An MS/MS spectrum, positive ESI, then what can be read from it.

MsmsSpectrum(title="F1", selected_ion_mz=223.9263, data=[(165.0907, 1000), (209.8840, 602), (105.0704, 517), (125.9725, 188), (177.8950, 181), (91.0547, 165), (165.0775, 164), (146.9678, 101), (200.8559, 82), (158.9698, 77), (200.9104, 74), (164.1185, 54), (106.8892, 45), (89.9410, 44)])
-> No confident formula. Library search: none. tR 779 s.

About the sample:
Acquired on: Q Exactive
Run type: pooled QC
Method: basic mobile phase
Project: 2D-DOM I
Repository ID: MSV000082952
